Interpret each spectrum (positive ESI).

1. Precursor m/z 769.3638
180.102|314 "C10H14NO2+"
291.170|62 "C16H23N2O3+"
301.155|125
302.157|44
303.171|1000
304.175|213
343.167|33
356.135|119
468.249|126
469.248|58
477.188|135
479.204|509
480.208|157
481.209|33
519.197|59
593.332|53 "C33H45N4O6+ (C6H8O6 lost)"
642.265|53
643.265|32
644.281|204
645.286|81
767.346|46
769.365|209 "C39H53N4O12+ (precursor)"
Assignment: Likely formula C39H52N4O12 ([M+H]+, ion C39H53N4O12+). Likely class: Tetrapyrroles and derivatives. Confidence 0.72. RT = 3.4 min

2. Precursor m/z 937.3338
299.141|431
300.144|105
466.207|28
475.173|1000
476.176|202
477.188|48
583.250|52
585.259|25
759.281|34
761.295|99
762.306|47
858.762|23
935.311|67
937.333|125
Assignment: Tentatively Bilirubin diglucuronide, C=CC1=C(C)C(=Cc2[nH]c(Cc3[nH]c(C=C4NC(=O)C(C)=C4C=C)c(C)c3CCC(=O)OC3OC(C(=O)O)C(O)C(O)C3O)c(CCC(=O)OC3OC(C(=O)O)C(O)C(O)C3O)c2C)NC1=O or a related isomer (C45H52N4O18, [M+H]+). Likely class: Tetrapyrroles and derivatives. Confidence 0.52. RT = 3.3 min.
Possible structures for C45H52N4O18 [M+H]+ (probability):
- Bilirubin diglucuronide, C=CC1=C(C)C(=Cc2[nH]c(Cc3[nH]c(C=C4NC(=O)C(C)=C4C=C)c(C)c3CCC(=O)OC3OC(C(=O)O)C(O)C(O)C3O)c(CCC(=O)OC3OC(C(=O)O)C(O)C(O)C3O)c2C)NC1=O: 0.30
- C=CC1=C(C)C(OC(=O)C2OC(O)C(O)C(O)C2O)=NC1=Cc1[nH]c(Cc2[nH]c(C=C3N=C(OC(=O)C4OC(O)C(O)C(O)C4O)C(C=C)=C3C)c(C)c2CCC(=O)O)c(CCC(=O)O)c1C: 0.04
- none of these: 0.66

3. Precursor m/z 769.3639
180.101|381 "C10H14NO2+"
301.154|130 "C17H21N2O3+"
303.171|1000
304.174|183
354.116|84 "C16H20NO8+"
356.135|335
467.201|63
468.256|65
477.186|238
478.183|57
479.203|909
480.206|232
481.217|57
519.197|146
520.207|119
593.326|56
642.266|85
643.264|58
644.281|360
645.284|158
767.350|216
769.367|556 "C39H53N4O12+ (precursor)"
Assignment: Likely formula C39H52N4O12 ([M+H]+, ion C39H53N4O12+). Likely class: Tetrapyrroles and derivatives. Confidence 0.73. RT = 3.4 min

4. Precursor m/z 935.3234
233.160|85 "C9H21N4O3+"
288.138|67
297.122|240 "C17H17N2O3+"
299.142|232
303.170|95
356.139|69 "C22H18N3O2+"
475.176|206
479.210|65
559.053|91
583.257|913
584.258|452
640.261|218
641.251|73
688.820|79
732.250|95 "C35H42NO16+"
759.284|990 "C39H43N4O12+ (C6H8O6 lost)"
760.284|528
761.294|198
765.336|210
795.555|83
817.304|101
935.320|1000 "C45H51N4O18+ (precursor)"
Assignment: Best ion formula, uncertain: C45H51N4O18+. This ion alone may not settle the call. Confidence 0.62. RT = 3.3 min

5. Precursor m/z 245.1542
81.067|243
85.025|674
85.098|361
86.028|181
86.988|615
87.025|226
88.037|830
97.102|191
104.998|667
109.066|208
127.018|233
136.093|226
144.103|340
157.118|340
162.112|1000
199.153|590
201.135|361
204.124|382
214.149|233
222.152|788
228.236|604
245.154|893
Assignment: Fragments with one fitting formula: 97.102 C7H13+. RT = 3.3 min

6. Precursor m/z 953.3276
241.141|45
285.129|51
286.126|51 "C13H20NO6+"
299.140|473
300.146|102
303.131|60
461.157|47
462.265|45
475.172|1000
476.178|334
477.182|134
479.165|129
538.278|74
554.251|53
601.278|93
602.272|93
655.172|38
760.287|38
777.300|264
778.292|135
936.322|51
953.331|193 "C45H53N4O19+ (precursor)"
Assignment: Likely formula C45H52N4O19 ([M+H]+, ion C45H53N4O19+). Confidence 0.71. RT = 3.2 min

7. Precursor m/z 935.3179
82.036|40
131.081|44 "C5H11N2O2+"
297.128|104
299.144|53
299.835|41
337.110|37
475.172|174
534.225|39
576.340|40
583.257|1000
584.257|483
585.256|84
607.242|39
728.426|39
755.906|37
759.288|588
760.283|242
761.278|93
763.284|42
844.347|39
858.515|43
935.323|861 "C45H51N4O18+ (precursor)"
Assignment: Best ion formula, uncertain: C45H51N4O18+. Confidence 0.54. RT = 3.3 min

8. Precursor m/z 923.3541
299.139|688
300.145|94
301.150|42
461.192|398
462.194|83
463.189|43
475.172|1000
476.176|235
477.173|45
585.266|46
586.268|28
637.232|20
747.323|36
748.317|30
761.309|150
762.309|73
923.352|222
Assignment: Likely formula C45H54N4O17 ([M+H]+, ion C45H55N4O17+). Likely class: Tetrapyrroles and derivatives. Confidence 0.80. RT = 3.4 min.
Possible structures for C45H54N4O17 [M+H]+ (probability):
- C=CC1=C(C)C(=Cc2[nH]c(Cc3[nH]c(C=C4NC(=O)C(C)=C4C=C)c(C)c3CCC(=O)OC3OC(CO)C(O)C(O)C3O)c(CCC(=O)OC3C(O)OC(C(=O)O)C(O)C3O)c2C)NC1=O (in silico): 0.05
- C=CC1=C(C)C(=Cc2[nH]c(Cc3[nH]c(C=C4NC(=O)C(C)=C4C=C)c(C)c3CCC(=O)OC3OC(CO)C(O)C(O)C3O)c(CCC(=O)OC3OC(C(=O)O)C(O)C(O)C3O)c2C)NC1=O (in silico): 0.04
- C=CC1=C(C)C(=Cc2[nH]c(Cc3c(CCC(=O)O)c(C)c(C=C4NC(=O)C(C)=C4C=C)n3C3OC(CO)C(O)C(O)C3O)c(CCC(=O)OC3OC(C(=O)O)C(O)C(O)C3O)c2C)NC1=O (in silico): 0.03
- none of these: 0.88

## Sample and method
Sample origin: Homo sapiens
Mass spectrometer: maXis
Material: feces
Clinical group: healthy
Title: DrugMetabolism
